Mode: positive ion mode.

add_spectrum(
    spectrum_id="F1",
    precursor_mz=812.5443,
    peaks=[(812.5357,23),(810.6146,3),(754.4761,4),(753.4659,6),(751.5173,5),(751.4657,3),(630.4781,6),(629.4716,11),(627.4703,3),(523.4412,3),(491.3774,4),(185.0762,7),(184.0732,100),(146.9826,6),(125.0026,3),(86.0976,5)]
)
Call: Ion formula probably C44H79NO10P+. This scan alone may not settle the call. RT 9.2 min.

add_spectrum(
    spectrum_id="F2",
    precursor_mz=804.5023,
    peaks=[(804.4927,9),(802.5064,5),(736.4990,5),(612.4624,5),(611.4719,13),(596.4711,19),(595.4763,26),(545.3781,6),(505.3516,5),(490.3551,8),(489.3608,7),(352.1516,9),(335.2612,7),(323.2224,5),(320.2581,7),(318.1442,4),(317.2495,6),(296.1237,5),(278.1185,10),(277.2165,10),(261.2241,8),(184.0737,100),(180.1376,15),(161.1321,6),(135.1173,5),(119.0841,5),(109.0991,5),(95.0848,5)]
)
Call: Fragments with one fitting formula: 161.1321 C12H17+, 135.1173 C10H15+. No formula scored well. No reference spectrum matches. RT 8.2 min.

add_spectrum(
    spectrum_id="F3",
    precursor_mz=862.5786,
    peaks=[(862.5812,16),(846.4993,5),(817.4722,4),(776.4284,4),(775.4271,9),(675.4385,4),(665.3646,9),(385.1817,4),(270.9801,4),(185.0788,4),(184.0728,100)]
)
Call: Assigned ions: 665.3646 C32H58O12P+, 184.0728 C5H15NO4P+. Ion C45H85NO12P+, likely [M+H]+ of C45H84NO12P; structure open. Likely class: Glycerophospholipids. RT 8.4 min.

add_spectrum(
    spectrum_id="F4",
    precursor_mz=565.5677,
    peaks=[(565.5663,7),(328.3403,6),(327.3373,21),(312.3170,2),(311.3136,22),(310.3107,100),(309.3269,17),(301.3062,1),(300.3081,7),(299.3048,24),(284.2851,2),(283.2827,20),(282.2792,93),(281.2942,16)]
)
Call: Fragment formulas: 310.3107 C20H40NO+, 282.2792 C18H36NO+. [M+H]+ of C36H72N2O2; a weak lead is N-[2-(hexadecanoylamino)ethyl]octadecanamide, CCCCCCCCCCCCCCCCCC(=O)NCCNC(=O)CCCCCCCCCCCCCCC or something close to it. Likely class: Fatty Acyls. RT 10.0 min.
Possible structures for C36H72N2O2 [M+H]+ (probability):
N-[2-(hexadecanoylamino)ethyl]octadecanamide, CCCCCCCCCCCCCCCCCC(=O)NCCNC(=O)CCCCCCCCCCCCCCC: 0.49
other: 0.51

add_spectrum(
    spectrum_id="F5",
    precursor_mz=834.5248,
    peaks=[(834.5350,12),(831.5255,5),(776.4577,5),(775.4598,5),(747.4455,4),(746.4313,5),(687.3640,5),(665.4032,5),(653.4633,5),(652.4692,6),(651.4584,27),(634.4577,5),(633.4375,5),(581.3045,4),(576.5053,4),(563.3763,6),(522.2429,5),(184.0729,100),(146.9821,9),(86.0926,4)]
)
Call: Fragment formulas: 746.4313 C39H66NNaO9P+, 146.9821 C2H5NaO4P+. Ion formula probably C44H78NNaO10P+. RT 9.0 min.

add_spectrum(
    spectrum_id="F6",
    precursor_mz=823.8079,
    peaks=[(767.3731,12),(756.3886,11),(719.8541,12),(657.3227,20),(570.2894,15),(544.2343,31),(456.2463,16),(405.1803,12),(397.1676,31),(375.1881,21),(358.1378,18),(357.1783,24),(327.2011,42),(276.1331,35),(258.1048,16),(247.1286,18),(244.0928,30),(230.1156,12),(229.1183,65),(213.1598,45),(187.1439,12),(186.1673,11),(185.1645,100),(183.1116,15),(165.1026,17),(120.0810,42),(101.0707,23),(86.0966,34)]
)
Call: Fragments with one fitting formula: 120.0810 C8H10N+, 101.0707 C4H9N2O+, 86.0966 C5H12N+. Commonly read as 120.0810 (phenylalanine immonium), 86.0966 (leucine or isoleucine immonium), though other structures fit. No formula scored well. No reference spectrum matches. RT 5.4 min.

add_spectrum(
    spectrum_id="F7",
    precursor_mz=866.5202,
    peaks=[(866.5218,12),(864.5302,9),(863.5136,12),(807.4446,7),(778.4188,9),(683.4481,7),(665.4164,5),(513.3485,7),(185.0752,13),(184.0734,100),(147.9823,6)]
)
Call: Assigned ions: 807.4446 C43H68O12P+, 665.4164 C37H62O8P+, 513.3485 C32H50O3P+, 184.0734 C5H15NO4P+. Ion formula probably C46H77NO12P+. RT 8.0 min.
Possible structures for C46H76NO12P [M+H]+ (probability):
CCC=CCC(O)C=CC=CC=CC=CC(O)C(O)CCCC(=O)OCC(COP(=O)([O-])OCC[N+](C)(C)C)OC(=O)CCCCCCCCc1oc(CCC)c(C)c1C: 0.21
CCC=CCC(O)C=CC=CC=CC=CC(O)C(O)CCCC(=O)OC(COC(=O)CCCCCCCCc1oc(CCC)c(C)c1C)COP(=O)([O-])OCC[N+](C)(C)C: 0.20
other: 0.59

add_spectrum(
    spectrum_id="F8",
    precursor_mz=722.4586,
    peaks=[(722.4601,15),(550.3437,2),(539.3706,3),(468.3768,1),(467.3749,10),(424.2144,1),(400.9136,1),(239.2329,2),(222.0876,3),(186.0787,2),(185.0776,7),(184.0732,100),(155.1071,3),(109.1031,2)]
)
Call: A weak lead: PC 28:2;O3, C36H68NO11P, [M+H]+. RT 7.9 min.

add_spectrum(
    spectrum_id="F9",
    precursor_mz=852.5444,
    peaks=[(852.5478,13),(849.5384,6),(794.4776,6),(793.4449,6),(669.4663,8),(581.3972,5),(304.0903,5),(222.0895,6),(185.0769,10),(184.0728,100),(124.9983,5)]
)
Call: Peaks explained: 581.3972 C33H58O6P+, 222.0895 C8H17NO4P+, 184.0728 C5H15NO4P+. Ion formula probably C46H79NO11P+. Likely class: Glycerophospholipids. RT 8.8 min.

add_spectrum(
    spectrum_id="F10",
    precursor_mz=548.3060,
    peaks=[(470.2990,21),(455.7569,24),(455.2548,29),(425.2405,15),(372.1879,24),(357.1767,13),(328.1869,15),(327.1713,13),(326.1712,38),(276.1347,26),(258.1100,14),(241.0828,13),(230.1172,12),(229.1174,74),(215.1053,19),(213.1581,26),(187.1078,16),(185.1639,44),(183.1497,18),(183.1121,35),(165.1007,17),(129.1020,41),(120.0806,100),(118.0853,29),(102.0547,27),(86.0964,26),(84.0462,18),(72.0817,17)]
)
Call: Fragments with one fitting formula: 120.0806 C8H10N+, 118.0853 C5H12NO2+, 102.0547 C4H8NO2+, 86.0964 C5H12N+. Commonly read as 120.0806 (phenylalanine immonium), 86.0964 (leucine or isoleucine immonium), though other structures fit. No formula scored well. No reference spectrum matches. RT 5.1 min.

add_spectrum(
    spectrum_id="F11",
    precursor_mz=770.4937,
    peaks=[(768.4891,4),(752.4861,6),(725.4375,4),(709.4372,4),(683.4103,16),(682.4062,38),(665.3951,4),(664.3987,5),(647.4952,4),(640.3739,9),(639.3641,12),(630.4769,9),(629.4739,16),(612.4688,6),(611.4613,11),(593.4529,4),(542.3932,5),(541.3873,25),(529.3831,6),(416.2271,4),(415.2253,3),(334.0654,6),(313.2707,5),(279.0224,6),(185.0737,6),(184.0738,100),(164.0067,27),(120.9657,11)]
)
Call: Neutral losses: C2H8NO4P to 629.4739. Ion formula probably C39H74NNaO10P+. Likely class: Glycerophospholipids. Another ion of the same compound would help confirm this. RT 9.5 min.

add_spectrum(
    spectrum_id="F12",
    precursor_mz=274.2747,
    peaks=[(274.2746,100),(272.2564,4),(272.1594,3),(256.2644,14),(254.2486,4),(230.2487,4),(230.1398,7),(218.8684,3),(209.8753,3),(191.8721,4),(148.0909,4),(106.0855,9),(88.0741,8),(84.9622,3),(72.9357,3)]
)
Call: Neutral losses: H2O to 256.2644. Main product ions: 256.2644 C16H34NO+, 230.2487 C14H32NO+, 106.0855 C4H12NO2+. Ion C16H36NO2+, likely [M+H]+ of C16H35NO2; structure open. RT 13.2 min.

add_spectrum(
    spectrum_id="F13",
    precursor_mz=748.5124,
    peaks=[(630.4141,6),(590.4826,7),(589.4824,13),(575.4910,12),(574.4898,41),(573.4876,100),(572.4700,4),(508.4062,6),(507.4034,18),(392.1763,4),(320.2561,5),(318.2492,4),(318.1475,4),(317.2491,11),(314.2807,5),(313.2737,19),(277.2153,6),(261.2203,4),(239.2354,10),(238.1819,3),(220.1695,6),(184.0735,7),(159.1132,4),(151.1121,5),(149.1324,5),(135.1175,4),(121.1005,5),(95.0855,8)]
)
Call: Peaks explained: 573.4876 C37H65O4+, 313.2737 C19H37O3+. Ion C39H75NO10P+, likely [M+H]+ of C39H74NO10P; structure open. Likely class: Glycerophospholipids. RT 9.5 min.

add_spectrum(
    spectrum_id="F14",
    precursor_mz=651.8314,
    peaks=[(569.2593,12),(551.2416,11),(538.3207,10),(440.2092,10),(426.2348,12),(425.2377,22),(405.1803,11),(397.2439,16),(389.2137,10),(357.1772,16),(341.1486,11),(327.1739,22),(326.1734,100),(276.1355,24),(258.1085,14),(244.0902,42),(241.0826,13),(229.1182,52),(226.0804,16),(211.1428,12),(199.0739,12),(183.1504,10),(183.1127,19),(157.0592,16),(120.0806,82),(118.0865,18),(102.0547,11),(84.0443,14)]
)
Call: Fragments with one fitting formula: 120.0806 C8H10N+, 118.0865 C5H12NO2+, 102.0547 C4H8NO2+, 84.0443 C4H6NO+. Commonly read as 120.0806 (phenylalanine immonium), though other structures fit. No formula scored well. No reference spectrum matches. RT 5.2 min.

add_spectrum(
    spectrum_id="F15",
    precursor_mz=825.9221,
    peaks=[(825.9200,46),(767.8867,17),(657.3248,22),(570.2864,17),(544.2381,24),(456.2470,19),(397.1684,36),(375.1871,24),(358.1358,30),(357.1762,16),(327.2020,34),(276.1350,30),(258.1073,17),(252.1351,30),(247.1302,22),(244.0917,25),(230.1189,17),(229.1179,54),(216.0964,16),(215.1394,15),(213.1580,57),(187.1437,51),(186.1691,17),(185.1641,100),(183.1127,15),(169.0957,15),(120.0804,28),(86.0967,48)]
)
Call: Fragments with one fitting formula: 120.0804 C8H10N+, 86.0967 C5H12N+. Commonly read as 120.0804 (phenylalanine immonium), 86.0967 (leucine or isoleucine immonium), though other structures fit. No formula scored well. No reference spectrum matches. RT 5.3 min.

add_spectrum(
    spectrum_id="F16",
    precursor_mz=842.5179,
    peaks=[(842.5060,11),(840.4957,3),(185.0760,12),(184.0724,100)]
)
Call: Ion formula probably C44H77NO12P+. RT 7.3 min.
Possible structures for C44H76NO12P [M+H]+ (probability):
CCCCCC(O)C=CC1C(O)CC(O)C1CC=CCC(=O)OC(COC(=O)CCCCCCCCc1oc(CCC)c(C)c1C)COP(=O)([O-])OCC[N+](C)(C)C: 0.23
CC=CC=CC(=O)OCCCCCCCCCCCC(=O)OCC(COP(=O)([O-])OCC[N+](C)(C)C)OC(=O)CCCCCCCCCCCOC(=O)C=CC=CC: 0.06
CCCCCC(O)C=CC1C(O)CC(O)C1CC=CCC(=O)OCC(COP(=O)([O-])OCC[N+](C)(C)C)OC(=O)CCCCCCCCc1oc(CCC)c(C)c1C: 0.04
other: 0.67

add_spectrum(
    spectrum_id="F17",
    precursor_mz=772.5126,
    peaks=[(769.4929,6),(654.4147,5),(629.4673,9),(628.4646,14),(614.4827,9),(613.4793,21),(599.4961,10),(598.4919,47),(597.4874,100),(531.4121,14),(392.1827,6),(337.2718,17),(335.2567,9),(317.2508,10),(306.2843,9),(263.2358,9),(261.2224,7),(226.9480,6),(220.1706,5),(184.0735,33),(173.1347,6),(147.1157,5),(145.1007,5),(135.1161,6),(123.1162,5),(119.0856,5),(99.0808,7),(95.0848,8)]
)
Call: Peaks explained: 337.2718 C21H37O3+, 184.0735 C5H15NO4P+. Likely the lipid PS 35:3 (C41H74NO10P, [M+H]+). RT 9.2 min.

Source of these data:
Source given for the study: food metagenome
Mass spectrometer: maXis
Preparation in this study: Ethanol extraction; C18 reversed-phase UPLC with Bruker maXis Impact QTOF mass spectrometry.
Method: C18 RP-UPLC, Bruker maXis Impact QTOF
Material: food
Extract: ethanol
Title: ONR - Human Diet - QTOF
